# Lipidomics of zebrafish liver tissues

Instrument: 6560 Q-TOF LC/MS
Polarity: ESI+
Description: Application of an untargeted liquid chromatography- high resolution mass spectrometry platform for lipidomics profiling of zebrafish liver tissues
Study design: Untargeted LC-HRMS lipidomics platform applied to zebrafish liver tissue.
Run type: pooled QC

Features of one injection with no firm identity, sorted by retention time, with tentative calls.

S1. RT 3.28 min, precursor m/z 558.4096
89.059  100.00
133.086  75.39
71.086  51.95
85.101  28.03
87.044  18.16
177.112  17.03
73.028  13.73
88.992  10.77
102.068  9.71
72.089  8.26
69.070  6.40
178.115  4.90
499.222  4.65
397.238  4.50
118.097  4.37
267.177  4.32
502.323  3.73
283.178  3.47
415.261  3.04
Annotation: Fragments with one fitting formula: 89.059 C4H9O2+, 87.044 C4H7O2+, 85.101 C6H13+, 73.028 C3H5O2+, 71.086 C5H11+, 69.070 C5H9+. No confident formula. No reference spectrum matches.

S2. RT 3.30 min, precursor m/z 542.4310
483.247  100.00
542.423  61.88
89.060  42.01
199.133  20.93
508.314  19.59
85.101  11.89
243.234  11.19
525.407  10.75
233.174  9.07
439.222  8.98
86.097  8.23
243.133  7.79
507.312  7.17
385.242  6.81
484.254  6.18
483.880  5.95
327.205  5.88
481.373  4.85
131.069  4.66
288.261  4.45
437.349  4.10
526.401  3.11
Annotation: Fragments with one fitting formula: 89.060 C4H9O2+, 86.097 C5H12N+, 85.101 C6H13+. No confident formula. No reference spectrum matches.

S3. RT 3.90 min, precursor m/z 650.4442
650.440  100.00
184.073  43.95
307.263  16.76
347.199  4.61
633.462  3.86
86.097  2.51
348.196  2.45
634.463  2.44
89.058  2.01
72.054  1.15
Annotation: Tentative composition C33H65NO9P+. Class: Glycerophospholipids.
Annotated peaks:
- 650.440 = precursor
- 348.196 = C23H26NO2+
- 307.263 = C20H35O2+
- 184.073 = C5H15NO4P+
- 86.097 = C5H12N+

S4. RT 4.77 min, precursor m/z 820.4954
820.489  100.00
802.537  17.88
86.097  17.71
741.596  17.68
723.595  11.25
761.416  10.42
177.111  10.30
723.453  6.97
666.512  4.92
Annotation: Tentative composition C43H76KNO9P+. This ion alone may not settle the call.

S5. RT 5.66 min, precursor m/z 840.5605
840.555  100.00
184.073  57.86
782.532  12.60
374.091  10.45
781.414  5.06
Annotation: Tentative composition C49H79NO8P+.
Structure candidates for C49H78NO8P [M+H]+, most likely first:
- 0.10 CCC=CCC=CCC=CCC=CCC=CCCCCCC(=O)OC(COC(=O)CCCC=CCC=CCC=CCC=CCC=CCC)COP(=O)(O)OCCN(C)C
- 0.04 CCC=CCC=CCC=CCC=CCC=CCCCCCC(=O)OCC(COP(=O)(O)OCCN(C)C)OC(=O)CCCC=CCC=CCC=CCC=CCC=CCC
- 0.86 other
Annotated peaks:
- 840.555 = precursor
- 184.073 = C5H15NO4P+

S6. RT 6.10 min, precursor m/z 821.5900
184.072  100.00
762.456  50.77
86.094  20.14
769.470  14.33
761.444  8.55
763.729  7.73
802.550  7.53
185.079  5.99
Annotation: A weak lead: PC 38:7, C46H78NO8P, [M+NH4]+.
Annotated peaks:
- 184.072 = C9H12O4+•

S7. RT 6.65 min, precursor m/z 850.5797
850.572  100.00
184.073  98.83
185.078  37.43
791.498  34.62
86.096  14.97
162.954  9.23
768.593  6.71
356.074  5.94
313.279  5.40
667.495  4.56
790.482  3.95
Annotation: Neutral losses: C3H9N to 791.498. Fragments with one fitting formula: 86.096 C5H12N+. No confident formula. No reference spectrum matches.

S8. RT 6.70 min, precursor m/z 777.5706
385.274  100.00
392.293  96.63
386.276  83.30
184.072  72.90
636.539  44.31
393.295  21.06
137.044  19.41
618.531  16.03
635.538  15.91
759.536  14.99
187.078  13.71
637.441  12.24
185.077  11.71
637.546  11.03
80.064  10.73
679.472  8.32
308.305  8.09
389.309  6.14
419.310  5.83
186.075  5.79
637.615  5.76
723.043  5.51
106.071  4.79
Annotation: Probably PE O-40:7, C45H78NO7P, as [M+H]+. The selected precursor is its M+1 isotope peak.

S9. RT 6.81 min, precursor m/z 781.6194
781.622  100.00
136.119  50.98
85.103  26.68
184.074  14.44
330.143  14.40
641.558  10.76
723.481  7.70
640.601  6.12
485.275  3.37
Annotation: Tentative composition C43H87N2NaO6P+. This ion alone may not settle the call.

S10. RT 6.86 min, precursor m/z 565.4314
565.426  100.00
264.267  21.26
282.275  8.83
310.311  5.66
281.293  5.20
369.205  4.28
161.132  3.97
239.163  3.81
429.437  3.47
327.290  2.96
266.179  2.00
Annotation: Tentative composition C32H62NaO4S+. This ion alone may not settle the call.

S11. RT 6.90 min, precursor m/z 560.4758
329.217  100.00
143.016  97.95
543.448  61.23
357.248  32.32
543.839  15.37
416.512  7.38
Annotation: Tentative composition C32H66NO4S+. A better scan would help confirm this.

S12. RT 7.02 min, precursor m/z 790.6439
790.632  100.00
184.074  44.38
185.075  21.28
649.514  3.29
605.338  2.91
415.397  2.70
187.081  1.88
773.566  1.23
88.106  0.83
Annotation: Tentative composition C44H89NO8P+. A better scan would help confirm this.
Annotated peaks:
- 790.632 = precursor
- 649.514 = C36H74O7P+ (C8H15NO lost)
- 184.074 = C5H15NO4P+

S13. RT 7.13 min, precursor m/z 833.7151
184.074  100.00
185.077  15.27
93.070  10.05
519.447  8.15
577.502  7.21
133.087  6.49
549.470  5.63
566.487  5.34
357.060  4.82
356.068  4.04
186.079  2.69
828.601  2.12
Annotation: Probably PC O-39:1, C47H94NO7P, as [M+NH4]+. A better scan would help confirm this.
Annotated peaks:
- 566.487 = C31H69NO5P+
- 184.074 = C5H15NO4P+
- 93.070 = C7H9+

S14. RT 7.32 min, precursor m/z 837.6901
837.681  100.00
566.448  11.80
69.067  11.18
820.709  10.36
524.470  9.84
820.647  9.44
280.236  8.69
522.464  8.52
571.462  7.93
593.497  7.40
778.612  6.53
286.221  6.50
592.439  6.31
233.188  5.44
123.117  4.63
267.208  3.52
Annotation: Tentative composition C47H95N2NaO6P+. A better scan would help confirm this.
